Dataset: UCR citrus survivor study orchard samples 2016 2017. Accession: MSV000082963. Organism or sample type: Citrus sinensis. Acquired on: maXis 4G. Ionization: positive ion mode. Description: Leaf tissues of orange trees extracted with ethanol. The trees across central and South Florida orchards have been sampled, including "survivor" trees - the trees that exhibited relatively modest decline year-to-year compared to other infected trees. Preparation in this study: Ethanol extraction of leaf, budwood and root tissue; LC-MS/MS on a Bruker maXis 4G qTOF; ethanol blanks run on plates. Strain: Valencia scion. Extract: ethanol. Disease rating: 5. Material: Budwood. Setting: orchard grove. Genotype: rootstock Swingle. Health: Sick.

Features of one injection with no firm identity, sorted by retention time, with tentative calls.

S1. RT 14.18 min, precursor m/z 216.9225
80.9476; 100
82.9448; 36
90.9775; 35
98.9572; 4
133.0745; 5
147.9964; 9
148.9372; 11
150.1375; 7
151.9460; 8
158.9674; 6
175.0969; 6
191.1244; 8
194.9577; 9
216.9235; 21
Likely salt cluster ion: C2H2O4ClNa4+. (p = 0.97)

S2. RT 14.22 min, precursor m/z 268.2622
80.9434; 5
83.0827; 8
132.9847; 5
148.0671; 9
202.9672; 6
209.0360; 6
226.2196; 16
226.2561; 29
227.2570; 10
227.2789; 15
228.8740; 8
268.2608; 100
The ion is C17H34NO+. A better scan would help confirm this.

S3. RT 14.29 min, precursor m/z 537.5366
281.2967; 16 (C18H37N2+)
282.2799; 100 (C18H36NO+)
283.2839; 17
299.3064; 21 (C18H39N2O+)
300.3094; 3
537.5389; 53 (C34H69N2O2+ precursor)
Tentatively N-[2-(hexadecanoylamino)ethyl]hexadecanamide, CCCCCCCCCCCCCCCC(=O)NCCNC(=O)CCCCCCCCCCCCCCC or a related isomer (C34H68N2O2, [M+H]+). Class: Fatty Acyls. (p = 0.68).
Ranked candidates for C34H68N2O2 [M+H]+: 68% N-[2-(hexadecanoylamino)ethyl]hexadecanamide, CCCCCCCCCCCCCCCC(=O)NCCNC(=O)CCCCCCCCCCCCCCC | 32% none of these

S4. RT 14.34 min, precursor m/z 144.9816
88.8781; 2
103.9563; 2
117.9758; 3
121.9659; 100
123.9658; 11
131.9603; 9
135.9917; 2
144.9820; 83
Likely inorganic or metal-containing ion. (p = 0.80)

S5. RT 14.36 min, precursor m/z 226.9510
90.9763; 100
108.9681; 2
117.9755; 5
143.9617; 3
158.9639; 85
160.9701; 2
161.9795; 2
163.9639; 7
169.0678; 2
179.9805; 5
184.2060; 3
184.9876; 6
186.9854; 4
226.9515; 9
Likely inorganic or metal-containing ion. (p = 0.80)

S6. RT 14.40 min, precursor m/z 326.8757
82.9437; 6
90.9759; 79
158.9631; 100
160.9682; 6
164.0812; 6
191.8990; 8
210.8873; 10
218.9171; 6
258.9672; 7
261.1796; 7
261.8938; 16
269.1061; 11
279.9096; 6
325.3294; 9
Likely inorganic or metal-containing ion. A better scan would help confirm this. (p = 0.71)

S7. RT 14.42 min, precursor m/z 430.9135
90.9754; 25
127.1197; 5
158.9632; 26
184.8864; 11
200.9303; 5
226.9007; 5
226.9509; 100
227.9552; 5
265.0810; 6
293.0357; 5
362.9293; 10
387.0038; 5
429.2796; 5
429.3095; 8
Likely inorganic or metal-containing ion. (p = 0.80)

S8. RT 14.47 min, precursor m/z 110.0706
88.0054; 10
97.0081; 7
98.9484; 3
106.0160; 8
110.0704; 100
The ion is C5H8N3+. A better scan would help confirm this.

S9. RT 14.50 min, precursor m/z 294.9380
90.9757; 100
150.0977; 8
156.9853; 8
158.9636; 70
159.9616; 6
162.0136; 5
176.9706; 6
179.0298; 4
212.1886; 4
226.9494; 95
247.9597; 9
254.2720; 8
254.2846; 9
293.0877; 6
Likely inorganic or metal-containing ion. (p = 0.80)

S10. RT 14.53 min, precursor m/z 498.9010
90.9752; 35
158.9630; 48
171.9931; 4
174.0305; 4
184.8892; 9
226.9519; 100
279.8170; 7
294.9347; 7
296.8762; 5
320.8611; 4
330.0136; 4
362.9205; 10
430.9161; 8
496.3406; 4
Likely inorganic or metal-containing ion. (p = 0.80)

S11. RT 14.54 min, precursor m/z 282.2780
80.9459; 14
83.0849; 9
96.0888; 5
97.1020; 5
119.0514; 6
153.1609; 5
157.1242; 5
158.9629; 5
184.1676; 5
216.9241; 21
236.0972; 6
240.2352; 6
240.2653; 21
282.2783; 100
The ion is C18H36NO+. A better scan would help confirm this.

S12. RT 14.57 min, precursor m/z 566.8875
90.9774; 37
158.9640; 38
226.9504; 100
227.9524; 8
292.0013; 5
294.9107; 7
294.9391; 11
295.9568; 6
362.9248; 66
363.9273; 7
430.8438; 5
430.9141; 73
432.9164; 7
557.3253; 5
Likely inorganic or metal-containing ion. (p = 0.80)

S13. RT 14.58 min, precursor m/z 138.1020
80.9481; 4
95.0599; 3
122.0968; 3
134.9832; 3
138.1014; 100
Best ion formula, uncertain: C7H12N3+.

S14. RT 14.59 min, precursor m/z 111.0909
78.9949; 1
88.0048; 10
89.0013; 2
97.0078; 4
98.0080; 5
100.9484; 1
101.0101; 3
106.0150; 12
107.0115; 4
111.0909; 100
Best ion formula, uncertain: C6H11N2+. A better scan would help confirm this.

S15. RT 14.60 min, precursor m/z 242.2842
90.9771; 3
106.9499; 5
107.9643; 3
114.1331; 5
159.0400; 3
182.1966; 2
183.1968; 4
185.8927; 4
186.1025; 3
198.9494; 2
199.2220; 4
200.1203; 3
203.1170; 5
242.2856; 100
Best ion formula, uncertain: C16H36N+.

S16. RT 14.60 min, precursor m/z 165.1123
83.0571; 11
90.9305; 8
106.0722; 8
107.0599; 7 (C6H7N2+ (C2H6N2 lost))
123.0728; 10
124.0860; 41 (C6H10N3+ (C2H3N lost))
125.0794; 24
126.0570; 7
126.0802; 11
129.9656; 7
133.0867; 6
148.0867; 38 (C8H10N3+ (NH3 lost))
149.0806; 9 (C7H9N4+ (CH4 lost))
165.1127; 100 (C8H13N4+ precursor)
Best ion formula, uncertain: C8H13N4+. A better scan would help confirm this. (p = 0.84)

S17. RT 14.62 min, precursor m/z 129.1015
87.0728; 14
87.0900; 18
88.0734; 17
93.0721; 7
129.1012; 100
Best ion formula, uncertain: C6H13N2O+.

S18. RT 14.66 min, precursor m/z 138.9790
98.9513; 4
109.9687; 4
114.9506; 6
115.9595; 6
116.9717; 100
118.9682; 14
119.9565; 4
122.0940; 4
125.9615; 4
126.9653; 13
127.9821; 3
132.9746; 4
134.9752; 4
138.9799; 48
Likely inorganic or metal-containing ion. (p = 0.80)

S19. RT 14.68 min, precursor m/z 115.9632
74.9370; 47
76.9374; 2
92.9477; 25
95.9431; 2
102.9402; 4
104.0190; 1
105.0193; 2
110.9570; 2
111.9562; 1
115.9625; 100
Likely inorganic or metal-containing ion. (p = 0.80)

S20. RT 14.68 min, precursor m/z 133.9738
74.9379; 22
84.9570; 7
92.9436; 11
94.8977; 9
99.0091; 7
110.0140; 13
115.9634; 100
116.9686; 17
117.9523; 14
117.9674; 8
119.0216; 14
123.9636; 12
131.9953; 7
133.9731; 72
Best ion formula, uncertain: C3H4NOS2+. A better scan would help confirm this.

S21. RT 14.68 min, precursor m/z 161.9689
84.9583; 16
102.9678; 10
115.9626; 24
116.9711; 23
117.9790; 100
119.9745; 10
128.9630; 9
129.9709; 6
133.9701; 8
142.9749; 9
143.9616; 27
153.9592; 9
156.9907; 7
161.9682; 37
Likely inorganic or metal-containing ion. A better scan would help confirm this. (p = 0.78)

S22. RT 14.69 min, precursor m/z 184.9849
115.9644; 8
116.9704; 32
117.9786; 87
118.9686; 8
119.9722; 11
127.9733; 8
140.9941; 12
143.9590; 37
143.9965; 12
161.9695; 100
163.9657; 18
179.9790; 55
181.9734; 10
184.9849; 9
Likely inorganic or metal-containing ion. (p = 0.80)

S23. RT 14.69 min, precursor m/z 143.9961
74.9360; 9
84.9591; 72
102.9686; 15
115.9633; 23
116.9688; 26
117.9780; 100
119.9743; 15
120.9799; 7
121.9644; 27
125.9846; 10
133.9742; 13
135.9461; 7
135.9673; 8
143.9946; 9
Likely inorganic or metal-containing ion. (p = 0.80)

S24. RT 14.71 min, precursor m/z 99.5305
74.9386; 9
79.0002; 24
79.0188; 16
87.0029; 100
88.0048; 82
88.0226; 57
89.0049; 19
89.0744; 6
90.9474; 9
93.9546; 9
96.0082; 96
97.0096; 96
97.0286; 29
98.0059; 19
Unknown.

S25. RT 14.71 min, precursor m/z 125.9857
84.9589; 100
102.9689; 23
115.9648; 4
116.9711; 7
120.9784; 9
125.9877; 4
Likely calcium adduct ion: CaC3H4NO2+. (p = 0.89)

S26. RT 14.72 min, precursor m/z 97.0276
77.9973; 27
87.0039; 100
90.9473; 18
Best ion formula, uncertain: C5H5O2+. A better scan would help confirm this. Much of the strong signal is not assigned to this ion.

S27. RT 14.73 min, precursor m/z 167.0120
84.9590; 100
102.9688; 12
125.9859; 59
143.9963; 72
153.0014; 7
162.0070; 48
Likely inorganic or metal-containing ion. (p = 0.80)

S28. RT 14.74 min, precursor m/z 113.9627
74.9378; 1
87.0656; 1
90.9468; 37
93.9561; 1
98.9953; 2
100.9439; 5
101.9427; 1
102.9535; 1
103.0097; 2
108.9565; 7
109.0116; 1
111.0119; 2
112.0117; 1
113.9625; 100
Likely inorganic or metal-containing ion. A better scan would help confirm this. (p = 0.78)

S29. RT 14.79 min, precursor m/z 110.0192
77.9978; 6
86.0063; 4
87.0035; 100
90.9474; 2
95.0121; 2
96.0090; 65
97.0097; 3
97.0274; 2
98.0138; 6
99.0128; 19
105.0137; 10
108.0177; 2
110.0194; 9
Likely magnesium adduct ion: MgC2H7O2Na+. (p = 0.81)
